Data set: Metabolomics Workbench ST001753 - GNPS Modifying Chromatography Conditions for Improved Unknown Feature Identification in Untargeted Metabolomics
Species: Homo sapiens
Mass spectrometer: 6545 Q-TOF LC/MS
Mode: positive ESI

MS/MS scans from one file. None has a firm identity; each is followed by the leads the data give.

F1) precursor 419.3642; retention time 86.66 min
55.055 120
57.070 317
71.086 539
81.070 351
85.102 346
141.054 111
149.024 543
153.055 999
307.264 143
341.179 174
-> Low-mass fragments fit 153.055 C8H9O3+, 85.102 C6H13+, 81.070 C6H9+, 71.086 C5H11+, 57.070 C4H9+. Formula: undetermined. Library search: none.

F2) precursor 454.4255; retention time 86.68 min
57.070 385 C4H9+
81.071 276
95.086 270 C7H11+
109.101 192 C8H13+
111.118 170
155.143 164 C10H19O+
187.035 318
188.039 235
293.246 153
419.387 999 C28H51O2+ (loss of H2O + NH3)
-> Best ion formula, uncertain: C28H56NO3+.

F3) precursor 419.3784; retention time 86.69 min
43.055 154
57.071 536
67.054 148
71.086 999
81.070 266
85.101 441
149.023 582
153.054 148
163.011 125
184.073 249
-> Low-mass fragments fit 85.101 C6H13+, 81.070 C6H9+, 71.086 C5H11+, 67.054 C5H7+, 43.055 C3H7+. Formula: undetermined. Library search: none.

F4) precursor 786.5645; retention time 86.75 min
184.072 999 C5H15NO4P+
185.075 220
725.446 139
754.540 82 C42H77NO8P+ (loss of CH4O)
755.544 80
768.495 353
768.559 153
769.489 120
769.593 93
786.571 439 C43H81NO9P+ (precursor)
-> Likely formula C43H80NO9P ([M+H]+, ion C43H81NO9P+).

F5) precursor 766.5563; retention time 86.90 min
60.082 47
86.096 46 C5H12N+
184.072 999 C5H15NO4P+
185.075 166
385.278 50
438.286 42
625.517 65 C34H74O7P+ (loss of C6H7NO3)
698.530 296 C36H77NO9P+ (loss of C4H4O)
699.526 82
721.469 45
-> Best ion formula, uncertain: C40H81NO10P+.

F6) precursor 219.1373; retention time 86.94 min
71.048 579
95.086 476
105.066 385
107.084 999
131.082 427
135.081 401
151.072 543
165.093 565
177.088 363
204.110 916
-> Best ion formula, uncertain: C14H19O2+. Much of the strong signal is not assigned to this ion.

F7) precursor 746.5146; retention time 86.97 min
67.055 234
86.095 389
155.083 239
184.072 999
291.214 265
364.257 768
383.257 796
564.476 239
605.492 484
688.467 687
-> Low-mass fragments fit 67.055 C5H7+. Formula: undetermined. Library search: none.

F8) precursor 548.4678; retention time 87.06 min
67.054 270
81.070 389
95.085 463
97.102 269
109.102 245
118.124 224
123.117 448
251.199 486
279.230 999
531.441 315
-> Mass differences fit NH3 to 531.441. Low-mass fragments fit 123.117 C9H15+, 109.102 C8H13+, 95.085 C7H11+, 81.070 C6H9+, 67.054 C5H7+. Formula: undetermined. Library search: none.

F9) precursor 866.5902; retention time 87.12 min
104.105 50
184.073 354 C5H15NO4P+
683.522 87
799.429 27
806.569 26 C46H81NO8P+ (loss of C2H4O2)
807.511 95
820.416 28
826.595 38
848.575 57 C48H83NO9P+ (loss of H2O)
866.589 999 C48H85NO10P+ (precursor)
-> Likely formula C48H84NO10P ([M+H]+, ion C48H85NO10P+). Class: Glycerophospholipids.

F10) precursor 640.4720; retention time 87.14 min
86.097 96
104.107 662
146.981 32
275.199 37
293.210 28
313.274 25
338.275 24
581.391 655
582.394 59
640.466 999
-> Low-mass fragments fit 104.107 C5H14NO+, 86.097 C5H12N+. Often a marker: 104.107 (choline); isomers are possible. Formula: undetermined. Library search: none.

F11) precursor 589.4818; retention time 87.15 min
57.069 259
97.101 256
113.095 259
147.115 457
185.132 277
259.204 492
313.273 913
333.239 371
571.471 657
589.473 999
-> Mass differences fit H2O to 571.471. Low-mass fragments fit 97.101 C7H13+, 57.069 C4H9+. Formula: undetermined. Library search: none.

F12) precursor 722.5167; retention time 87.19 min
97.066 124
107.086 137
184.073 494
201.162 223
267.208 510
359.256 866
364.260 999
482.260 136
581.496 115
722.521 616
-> Mass differences fit C2H8NO4P to 581.496. Low-mass fragments fit 107.086 C8H11+. Formula: undetermined. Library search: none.

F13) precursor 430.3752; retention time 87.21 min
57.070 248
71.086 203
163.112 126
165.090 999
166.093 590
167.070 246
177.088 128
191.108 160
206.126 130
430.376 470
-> Low-mass fragments fit 163.112 C11H15O+, 71.086 C5H11+, 57.070 C4H9+. Formula: undetermined. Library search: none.

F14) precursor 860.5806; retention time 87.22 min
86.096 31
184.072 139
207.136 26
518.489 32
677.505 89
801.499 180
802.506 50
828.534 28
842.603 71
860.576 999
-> Low-mass fragments fit 86.096 C5H12N+. Formula: undetermined. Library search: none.

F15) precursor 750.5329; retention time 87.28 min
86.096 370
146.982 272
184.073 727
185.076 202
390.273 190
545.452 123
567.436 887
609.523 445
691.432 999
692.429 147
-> Low-mass fragments fit 86.096 C5H12N+. Formula: undetermined. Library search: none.
